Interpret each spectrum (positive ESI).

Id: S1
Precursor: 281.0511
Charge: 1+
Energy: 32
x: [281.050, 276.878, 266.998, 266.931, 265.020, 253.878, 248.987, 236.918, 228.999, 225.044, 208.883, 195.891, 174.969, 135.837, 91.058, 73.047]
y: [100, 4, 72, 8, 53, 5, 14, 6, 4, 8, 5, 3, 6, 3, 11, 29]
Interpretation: Reads as siloxane background ion. Confidence 0.95. Observed at 119 s.

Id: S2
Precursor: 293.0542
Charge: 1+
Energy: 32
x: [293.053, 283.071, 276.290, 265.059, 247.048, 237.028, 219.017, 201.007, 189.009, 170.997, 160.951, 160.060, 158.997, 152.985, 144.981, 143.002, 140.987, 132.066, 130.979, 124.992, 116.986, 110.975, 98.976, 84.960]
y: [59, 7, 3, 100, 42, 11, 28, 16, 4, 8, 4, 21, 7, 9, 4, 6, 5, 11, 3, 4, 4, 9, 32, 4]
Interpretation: Reads as calcium adduct ion (CaC9H17O8+). Confidence 0.96. Observed at 117 s.

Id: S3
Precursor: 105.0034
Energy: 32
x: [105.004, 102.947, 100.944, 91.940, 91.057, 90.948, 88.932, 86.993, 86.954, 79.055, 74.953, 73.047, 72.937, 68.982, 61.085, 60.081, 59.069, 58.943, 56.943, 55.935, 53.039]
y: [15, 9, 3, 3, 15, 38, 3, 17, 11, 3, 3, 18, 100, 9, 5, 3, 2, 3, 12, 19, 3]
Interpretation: Reads as inorganic or metal-containing ion. Confidence 0.80. The spectrum may be mixed. Observed at 118 s.

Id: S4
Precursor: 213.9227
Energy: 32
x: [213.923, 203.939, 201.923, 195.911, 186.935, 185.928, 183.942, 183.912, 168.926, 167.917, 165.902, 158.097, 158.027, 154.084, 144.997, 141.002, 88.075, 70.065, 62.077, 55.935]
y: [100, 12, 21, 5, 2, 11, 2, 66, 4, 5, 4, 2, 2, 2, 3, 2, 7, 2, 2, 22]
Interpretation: Reads as inorganic or metal-containing ion. Confidence 0.80. Observed at 117 s.

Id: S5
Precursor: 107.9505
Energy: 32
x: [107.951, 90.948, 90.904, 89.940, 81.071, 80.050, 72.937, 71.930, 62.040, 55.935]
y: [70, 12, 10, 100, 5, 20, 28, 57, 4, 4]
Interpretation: Reads as inorganic or metal-containing ion. Confidence 0.80. Observed at 119 s.

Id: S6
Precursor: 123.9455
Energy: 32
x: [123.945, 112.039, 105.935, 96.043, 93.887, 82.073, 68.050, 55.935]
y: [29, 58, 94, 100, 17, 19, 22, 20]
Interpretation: Reads as iron adduct ion (FeH4O4+). Confidence 0.96. Observed at 117 s.

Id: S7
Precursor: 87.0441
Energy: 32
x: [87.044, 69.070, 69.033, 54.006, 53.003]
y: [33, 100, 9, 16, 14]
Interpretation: Composition C4H7O2+; not identified further. This scan alone may not settle the call. The spectrum may be mixed. Observed at 118 s.

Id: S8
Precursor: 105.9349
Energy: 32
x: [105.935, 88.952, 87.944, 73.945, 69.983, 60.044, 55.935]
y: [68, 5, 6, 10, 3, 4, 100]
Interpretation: Reads as inorganic or metal-containing ion. Confidence 0.80. Observed at 117 s.

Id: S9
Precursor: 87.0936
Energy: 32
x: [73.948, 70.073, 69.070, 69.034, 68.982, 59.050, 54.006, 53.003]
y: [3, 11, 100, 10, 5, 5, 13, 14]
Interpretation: Unknown. The spectrum may be mixed. Observed at 118 s.

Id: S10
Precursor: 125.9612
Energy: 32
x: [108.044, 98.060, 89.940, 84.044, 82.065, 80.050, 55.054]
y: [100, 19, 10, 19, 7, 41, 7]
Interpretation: Mass differences fit 2 H2O to 89.940. Observed at 117 s.

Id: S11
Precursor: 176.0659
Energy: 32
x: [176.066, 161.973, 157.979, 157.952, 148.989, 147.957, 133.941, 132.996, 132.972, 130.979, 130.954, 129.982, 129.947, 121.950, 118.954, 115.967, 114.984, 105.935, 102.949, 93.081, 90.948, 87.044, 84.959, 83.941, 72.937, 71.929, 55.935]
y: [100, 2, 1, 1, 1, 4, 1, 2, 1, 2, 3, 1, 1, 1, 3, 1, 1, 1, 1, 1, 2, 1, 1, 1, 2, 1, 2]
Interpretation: Reads as inorganic or metal-containing ion. Confidence 0.80. Observed at 117 s.

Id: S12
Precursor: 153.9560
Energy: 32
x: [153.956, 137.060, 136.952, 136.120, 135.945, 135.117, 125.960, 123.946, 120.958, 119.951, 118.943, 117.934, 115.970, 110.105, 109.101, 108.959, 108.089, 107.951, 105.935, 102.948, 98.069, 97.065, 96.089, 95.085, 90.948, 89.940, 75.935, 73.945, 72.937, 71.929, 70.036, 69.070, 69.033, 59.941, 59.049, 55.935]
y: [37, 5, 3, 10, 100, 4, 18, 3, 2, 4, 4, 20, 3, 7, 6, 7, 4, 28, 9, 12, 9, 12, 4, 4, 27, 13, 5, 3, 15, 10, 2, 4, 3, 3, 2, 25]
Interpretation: Reads as inorganic or metal-containing ion. Confidence 0.80. The spectrum may be mixed. Observed at 117 s.

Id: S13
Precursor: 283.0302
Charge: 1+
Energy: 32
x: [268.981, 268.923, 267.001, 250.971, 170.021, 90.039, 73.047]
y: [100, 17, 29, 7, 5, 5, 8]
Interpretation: Reads as inorganic or metal-containing ion. Confidence 0.80. Observed at 118 s.

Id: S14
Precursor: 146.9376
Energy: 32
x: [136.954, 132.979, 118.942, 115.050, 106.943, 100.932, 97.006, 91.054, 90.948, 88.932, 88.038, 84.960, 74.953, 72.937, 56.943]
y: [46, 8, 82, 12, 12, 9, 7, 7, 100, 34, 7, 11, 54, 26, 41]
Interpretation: Reads as inorganic or metal-containing ion. Confidence 0.80. Observed at 117 s.

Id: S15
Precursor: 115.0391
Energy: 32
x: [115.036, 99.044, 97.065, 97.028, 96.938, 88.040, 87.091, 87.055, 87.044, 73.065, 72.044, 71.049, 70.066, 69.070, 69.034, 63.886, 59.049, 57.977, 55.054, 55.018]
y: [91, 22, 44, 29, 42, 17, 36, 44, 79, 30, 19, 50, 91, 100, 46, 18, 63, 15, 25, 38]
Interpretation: Mass differences fit CO to 87.044, CO2 to 71.049, CH2O2 to 69.034, C2H4O2 to 55.018. Low-mass fragments fit 99.044 C5H7O2+, 97.028 C5H5O2+, 87.044 C4H7O2+, 71.049 C4H7O+, 69.034 C4H5O+, 59.049 C3H7O+, 55.054 C4H7+, 55.018 C3H3O+. The spectrum may be mixed. Observed at 119 s.

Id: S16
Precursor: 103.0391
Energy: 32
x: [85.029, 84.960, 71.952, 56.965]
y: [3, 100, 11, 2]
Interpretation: Likely formula C4H6O3 ([M+H]+, ion C4H7O3+). Much of the strong signal is not assigned to this ion. The spectrum may be mixed. Observed at 117 s.

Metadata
Organism: Homo sapiens
Acquired on: Thermo Q Exactive HF-X Orbitrap
Material: NIST SRM 1950 blood plasma
Run type: standard
This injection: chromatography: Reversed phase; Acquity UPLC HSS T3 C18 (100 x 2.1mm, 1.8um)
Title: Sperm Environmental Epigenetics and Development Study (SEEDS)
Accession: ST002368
